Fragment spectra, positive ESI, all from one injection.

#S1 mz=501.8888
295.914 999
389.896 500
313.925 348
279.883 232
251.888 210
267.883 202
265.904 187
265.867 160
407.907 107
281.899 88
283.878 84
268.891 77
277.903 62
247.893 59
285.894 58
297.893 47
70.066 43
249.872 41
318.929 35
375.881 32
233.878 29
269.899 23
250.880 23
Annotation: Reads as inorganic or metal-containing ion. Confidence 0.80. Eluted at 5.0 min.

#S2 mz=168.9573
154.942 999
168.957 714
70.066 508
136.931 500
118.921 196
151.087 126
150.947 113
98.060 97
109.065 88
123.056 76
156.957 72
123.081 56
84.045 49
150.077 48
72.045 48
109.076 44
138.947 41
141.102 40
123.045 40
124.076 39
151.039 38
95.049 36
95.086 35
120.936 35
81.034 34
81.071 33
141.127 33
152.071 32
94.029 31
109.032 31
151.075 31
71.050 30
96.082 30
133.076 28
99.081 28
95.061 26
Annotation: Reads as metal adduct ion. Confidence 0.84. Eluted at 5.0 min.

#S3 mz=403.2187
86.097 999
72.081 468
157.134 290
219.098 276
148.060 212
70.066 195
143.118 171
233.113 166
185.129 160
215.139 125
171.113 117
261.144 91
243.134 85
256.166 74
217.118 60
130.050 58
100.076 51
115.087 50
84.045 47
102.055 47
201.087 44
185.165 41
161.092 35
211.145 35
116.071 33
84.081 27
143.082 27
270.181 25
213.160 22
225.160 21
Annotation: Likely formula C17H30N4O7 ([M+H]+, ion C17H31N4O7+). Confidence 0.85. Eluted at 5.0 min.
Structure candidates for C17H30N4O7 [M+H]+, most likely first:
CC(C)CC(NC(=O)C(C)N)C(=O)NC(C)C(=O)NC(CCC(=O)O)C(=O)O (0.05)
CC(C)CC(N)C(=O)NC(C)C(=O)NC(C)C(=O)NC(CCC(=O)O)C(=O)O (in silico) (0.05)
something else (0.90)
Fragment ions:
70.066: C4H8N+
72.081: C4H10N+
84.045: C4H6NO+
86.097: C5H12N+
100.076: C5H10NO+
102.055: C4H8NO2+
115.087: C5H11N2O+
130.050: C5H8NO3+
143.118: C7H15N2O+
148.060: C5H10NO4+
157.134: C8H17N2O+
171.113: C8H15N2O2+
185.129: C9H17N2O2+
185.165: C10H21N2O+
201.087: C8H13N2O4+
215.139: C10H19N2O3+
217.118: C9H17N2O4+
219.098: C8H15N2O5+
233.113: C9H17N2O5+
243.134: C11H19N2O4+
256.166: C12H22N3O3+
261.144: C11H21N2O5+

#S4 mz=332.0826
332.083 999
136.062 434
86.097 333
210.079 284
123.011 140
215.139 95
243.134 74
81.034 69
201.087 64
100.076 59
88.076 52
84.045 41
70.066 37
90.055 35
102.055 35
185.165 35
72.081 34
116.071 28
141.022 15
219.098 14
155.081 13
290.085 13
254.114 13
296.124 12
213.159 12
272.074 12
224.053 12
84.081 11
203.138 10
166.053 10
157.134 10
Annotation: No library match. Formula: undetermined. Low-mass fragments fit 136.062 C5H6N5+, 116.071 C5H10NO2+, 102.055 C4H8NO2+, 100.076 C5H10NO+, 90.055 C3H8NO2+, 88.076 C4H10NO+, 86.097 C5H12N+, 84.045 C4H6NO+, 81.034 C5H5O+, 72.081 C4H10N+, 70.066 C4H8N+. Commonly read as 136.062 (protonated adenine), 86.097 (leucine or isoleucine immonium), though other structures fit. Eluted at 5.1 min.

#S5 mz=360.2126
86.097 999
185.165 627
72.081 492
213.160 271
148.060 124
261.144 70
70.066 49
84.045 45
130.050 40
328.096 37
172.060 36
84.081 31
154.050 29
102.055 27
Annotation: [M+H]+ of C16H29N3O6; a weak lead is Ile-Val-Glu, CCC(C)C(N)C(=O)NC(C(=O)NC(CCC(=O)O)C(=O)O)C(C)C or something close to it. Confidence 0.52. Eluted at 5.1 min.
Structure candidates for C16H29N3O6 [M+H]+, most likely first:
Ile-Val-Glu, CCC(C)C(N)C(=O)NC(C(=O)NC(CCC(=O)O)C(=O)O)C(C)C (0.30)
Leu-Val-Glu, CC(C)CC(N)C(=O)NC(C(=O)NC(CCC(=O)O)C(=O)O)C(C)C (0.06)
Val-Ile-Glu, CCC(C)C(NC(=O)C(N)C(C)C)C(=O)NC(CCC(=O)O)C(=O)O (0.04)
something else (0.60)
Fragment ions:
70.066: C4H8N+
72.081: C4H10N+
84.045: C4H6NO+
86.097: C5H12N+
148.060: C5H10NO4+
185.165: C10H21N2O+
213.160: C11H21N2O2+
261.144: C11H21N2O5+ (loss of C5H9NO)

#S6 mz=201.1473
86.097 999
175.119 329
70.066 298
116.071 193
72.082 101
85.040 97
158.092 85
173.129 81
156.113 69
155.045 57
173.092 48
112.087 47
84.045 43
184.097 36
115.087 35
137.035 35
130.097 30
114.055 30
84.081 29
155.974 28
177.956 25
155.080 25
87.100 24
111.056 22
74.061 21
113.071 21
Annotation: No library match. Formula: undetermined. Low-mass fragments fit 173.129 C8H17N2O2+, 158.092 C6H12N3O2+, 156.113 C7H14N3O+. Eluted at 5.1 min.

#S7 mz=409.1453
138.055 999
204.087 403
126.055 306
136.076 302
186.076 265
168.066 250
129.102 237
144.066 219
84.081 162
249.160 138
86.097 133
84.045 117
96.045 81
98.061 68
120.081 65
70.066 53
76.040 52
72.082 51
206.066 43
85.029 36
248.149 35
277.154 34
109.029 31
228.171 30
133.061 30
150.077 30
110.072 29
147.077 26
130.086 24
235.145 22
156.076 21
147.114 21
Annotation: Likely formula C15H24N2O11 ([M+H]+, ion C15H25N2O11+). Confidence 0.78. Eluted at 5.1 min.
Fragment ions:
70.066: C4H8N+
72.082: C4H10N+
76.040: C2H6NO2+
84.045: C4H6NO+
84.081: C5H10N+
86.097: C5H12N+
96.045: C5H6NO+
98.061: C5H8NO+
120.081: C8H10N+
126.055: C6H8NO2+
129.102: C6H13N2O+
136.076: C8H10NO+
138.055: C7H8NO2+
144.066: C6H10NO3+
168.066: C8H10NO3+
186.076: C8H12NO4+
204.087: C8H14NO5+
206.066: C7H12NO6+

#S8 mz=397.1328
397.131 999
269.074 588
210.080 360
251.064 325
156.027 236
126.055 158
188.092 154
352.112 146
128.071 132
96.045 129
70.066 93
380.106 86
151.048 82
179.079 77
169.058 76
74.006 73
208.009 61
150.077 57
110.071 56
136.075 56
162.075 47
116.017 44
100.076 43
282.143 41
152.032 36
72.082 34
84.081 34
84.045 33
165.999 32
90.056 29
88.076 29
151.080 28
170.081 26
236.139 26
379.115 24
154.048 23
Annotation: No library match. Formula: undetermined. Losses from the precursor: NH3 to 380.106, CH3NO to 352.112. Low-mass fragments fit 128.071 C6H10NO2+, 126.055 C6H8NO2+, 110.071 C5H8N3+, 100.076 C5H10NO+, 96.045 C5H6NO+, 84.081 C5H10N+, 84.045 C4H6NO+, 70.066 C4H8N+. Commonly read as 70.066 (proline immonium), though other structures fit. Eluted at 5.1 min.

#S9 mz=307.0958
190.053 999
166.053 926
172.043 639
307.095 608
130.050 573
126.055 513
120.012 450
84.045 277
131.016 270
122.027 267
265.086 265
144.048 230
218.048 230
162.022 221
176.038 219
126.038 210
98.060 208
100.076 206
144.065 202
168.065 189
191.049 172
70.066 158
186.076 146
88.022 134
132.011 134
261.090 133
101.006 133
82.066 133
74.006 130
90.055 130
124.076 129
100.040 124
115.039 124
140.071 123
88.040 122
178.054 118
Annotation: Likely formula C11H18N2O6S ([M+H]+, ion C11H19N2O6S+). Confidence 0.81. Eluted at 5.1 min.
Fragment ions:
70.066: C4H8N+
74.006: C2H4NS+
82.066: C5H8N+
84.045: C4H6NO+
88.022: C3H6NS+
88.040: C3H6NO2+
90.055: C3H8NO2+
98.060: C5H8NO+
100.040: C4H6NO2+
100.076: C5H10NO+
101.006: C4H5OS+
115.039: C5H7O3+
120.012: C3H6NO2S+
122.027: C3H8NO2S+
124.076: C7H10NO+
126.038: C6H8NS+
126.055: C6H8NO2+
130.050: C5H8NO3+
131.016: C5H7O2S+
132.011: C4H6NO2S+
140.071: C7H10NO2+
144.048: C6H10NOS+
144.065: C6H10NO3+
162.022: C5H8NO3S+
166.053: C5H12NO3S+
168.065: C8H10NO3+
172.043: C7H10NO2S+
176.038: C6H10NO3S+
178.054: C6H12NO3S+
186.076: C8H12NO4+
190.053: C7H12NO3S+
191.049: C6H11N2O3S+
218.048: C8H12NO4S+ (loss of C3H7NO2)
265.086: C9H17N2O5S+ (loss of C2H2O)
307.095: C11H19N2O6S+ (precursor)

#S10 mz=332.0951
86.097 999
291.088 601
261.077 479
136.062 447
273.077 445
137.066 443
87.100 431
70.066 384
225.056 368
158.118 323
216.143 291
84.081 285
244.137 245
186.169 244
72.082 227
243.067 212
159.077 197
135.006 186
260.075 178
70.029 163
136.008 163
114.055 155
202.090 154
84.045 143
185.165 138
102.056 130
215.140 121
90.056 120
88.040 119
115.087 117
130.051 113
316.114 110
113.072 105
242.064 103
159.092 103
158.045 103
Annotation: Composition C11H19NNaO9+; not identified further. This scan alone may not settle the call. Eluted at 5.2 min.

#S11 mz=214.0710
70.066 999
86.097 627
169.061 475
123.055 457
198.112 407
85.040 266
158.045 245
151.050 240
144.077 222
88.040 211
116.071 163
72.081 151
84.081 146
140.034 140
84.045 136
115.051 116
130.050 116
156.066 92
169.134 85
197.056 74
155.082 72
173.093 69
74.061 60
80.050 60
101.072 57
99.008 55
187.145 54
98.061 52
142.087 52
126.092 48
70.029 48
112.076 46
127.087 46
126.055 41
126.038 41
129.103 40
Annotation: Ion formula probably C9H12NO5+. Eluted at 5.2 min.

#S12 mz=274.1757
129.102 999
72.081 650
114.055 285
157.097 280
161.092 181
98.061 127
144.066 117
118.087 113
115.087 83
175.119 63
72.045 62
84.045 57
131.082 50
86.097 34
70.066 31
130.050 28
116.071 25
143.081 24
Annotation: Likely formula C12H23N3O4 ([M+H]+, ion C12H24N3O4+). This scan alone may not settle the call. Confidence 0.80. Eluted at 5.3 min.
Structure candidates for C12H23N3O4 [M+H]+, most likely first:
Gly-Val-Val, CC(C)C(NC(=O)C(NC(=O)CN)C(C)C)C(=O)O (0.33)
Val-Gly-Val, CC(C)C(N)C(=O)NCC(=O)NC(C(=O)O)C(C)C (0.03)
something else (0.64)
Fragment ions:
72.045: C3H6NO+
72.081: C4H10N+
84.045: C4H6NO+
98.061: C5H8NO+
114.055: C5H8NO2+
115.087: C5H11N2O+
118.087: C5H12NO2+
129.102: C6H13N2O+
131.082: C5H11N2O2+
144.066: C6H10NO3+
157.097: C7H13N2O2+
161.092: C6H13N2O3+

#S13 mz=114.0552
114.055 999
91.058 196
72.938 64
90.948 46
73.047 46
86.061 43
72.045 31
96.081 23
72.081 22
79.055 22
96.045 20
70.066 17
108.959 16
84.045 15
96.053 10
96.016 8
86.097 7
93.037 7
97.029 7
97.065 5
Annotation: Composition C5H8NO2+; not identified further. May be an in-source fragment. Eluted at 5.4 min.

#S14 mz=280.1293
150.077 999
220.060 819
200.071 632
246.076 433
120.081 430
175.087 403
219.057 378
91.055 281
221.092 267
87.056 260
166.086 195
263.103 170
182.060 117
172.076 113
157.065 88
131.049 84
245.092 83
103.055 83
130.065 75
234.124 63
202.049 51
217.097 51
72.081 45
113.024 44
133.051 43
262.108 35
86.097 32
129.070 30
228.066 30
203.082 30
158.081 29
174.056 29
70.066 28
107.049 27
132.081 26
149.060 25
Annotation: Likely asparaginyl-phenylalanine, NC(=O)CC(N)C(=O)NC(Cc1ccccc1)C(=O)O or a close isomer (C13H17N3O4, [M+H]+). Confidence 0.88. Eluted at 5.4 min.
Structure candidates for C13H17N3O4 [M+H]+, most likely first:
asparaginyl-phenylalanine, NC(=O)CC(N)C(=O)NC(Cc1ccccc1)C(=O)O (0.88)
something else (0.12)
Fragment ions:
72.081: C4H10N+
87.056: C3H7N2O+
91.055: C7H7+
103.055: C8H7+
113.024: C5H5O3+
120.081: C8H10N+
130.065: C9H8N+
131.049: C9H7O+
133.051: C5H9O4+
157.065: C11H9O+
166.086: C9H12NO2+
172.076: C11H10NO+
175.087: C10H11N2O+
182.060: C12H8NO+ (loss of CH10N2O3)
200.071: C12H10NO2+ (loss of CH8N2O2)
202.049: C11H8NO3+ (loss of C2H10N2O)
217.097: C12H13N2O2+ (loss of CH5NO2)
220.060: C11H10NO4+ (loss of C2H8N2)
221.092: C11H13N2O3+ (loss of C2H5NO)
234.124: C12H16N3O2+ (loss of CH2O2)
245.092: C13H13N2O3+ (loss of H2O + NH3)
263.103: C13H15N2O4+ (loss of NH3)

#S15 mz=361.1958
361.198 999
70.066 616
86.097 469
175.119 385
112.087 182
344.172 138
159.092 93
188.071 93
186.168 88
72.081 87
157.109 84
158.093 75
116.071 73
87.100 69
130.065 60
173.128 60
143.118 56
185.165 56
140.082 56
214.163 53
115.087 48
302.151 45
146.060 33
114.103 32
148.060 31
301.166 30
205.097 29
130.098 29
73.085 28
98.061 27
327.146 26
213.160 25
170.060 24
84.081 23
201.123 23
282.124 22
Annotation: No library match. Formula: undetermined. Low-mass fragments fit 159.092 C10H11N2+, 158.093 C6H12N3O2+, 157.109 C6H13N4O+, 143.118 C7H15N2O+, 140.082 C6H10N3O+, 130.065 C9H8N+, 116.071 C5H10NO2+, 115.087 C5H11N2O+, 114.103 C5H12N3+, 112.087 C5H10N3+, 86.097 C5H12N+, 72.081 C4H10N+, 70.066 C4H8N+. Commonly read as 159.092 (tryptophan immonium), 86.097 (leucine or isoleucine immonium), 70.066 (proline immonium), though other structures fit. Eluted at 5.4 min.

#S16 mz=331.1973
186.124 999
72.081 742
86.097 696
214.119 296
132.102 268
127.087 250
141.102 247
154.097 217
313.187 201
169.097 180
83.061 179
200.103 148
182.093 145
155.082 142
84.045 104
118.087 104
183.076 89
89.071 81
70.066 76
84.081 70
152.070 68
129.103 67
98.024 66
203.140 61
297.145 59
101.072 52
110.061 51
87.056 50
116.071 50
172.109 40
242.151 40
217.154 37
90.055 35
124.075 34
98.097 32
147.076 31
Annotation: [M+H]+ of C14H26N4O5; a weak lead is Asn-Val-Val, CC(C)C(NC(=O)C(NC(=O)C(N)CC(N)=O)C(C)C)C(=O)O or something close to it. Confidence 0.51. Eluted at 5.5 min.
Structure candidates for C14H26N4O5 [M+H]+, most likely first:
Asn-Val-Val, CC(C)C(NC(=O)C(NC(=O)C(N)CC(N)=O)C(C)C)C(=O)O (0.35)
Gln-Ala-Leu, CC(C)CC(NC(=O)C(C)NC(=O)C(N)CCC(N)=O)C(=O)O (0.04)
something else (0.61)
Fragment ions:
70.066: C4H8N+
72.081: C4H10N+
83.061: C4H7N2+
84.045: C4H6NO+
84.081: C5H10N+
86.097: C5H12N+
87.056: C3H7N2O+
89.071: C3H9N2O+
98.024: C4H4NO2+
101.072: C4H9N2O+
110.061: C6H8NO+
116.071: C5H10NO2+
118.087: C5H12NO2+
127.087: C6H11N2O+
129.103: C6H13N2O+
132.102: C6H14NO2+
141.102: C7H13N2O+
152.070: C8H10NO2+
154.097: C7H12N3O+
155.082: C7H11N2O2+
169.097: C8H13N2O2+
172.109: C7H14N3O2+
182.093: C8H12N3O2+
183.076: C8H11N2O3+
186.124: C8H16N3O2+
200.103: C8H14N3O3+
203.140: C9H19N2O3+
214.119: C9H16N3O3+
242.151: C11H20N3O3+ (loss of C3H7NO2)
313.187: C14H25N4O4+ (loss of H2O)

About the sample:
Organism or sample type: Streptomyces clavuligerus
Instrument: Q Exactive
Sample: genotype: nocE overexpression; extract: methanol
Data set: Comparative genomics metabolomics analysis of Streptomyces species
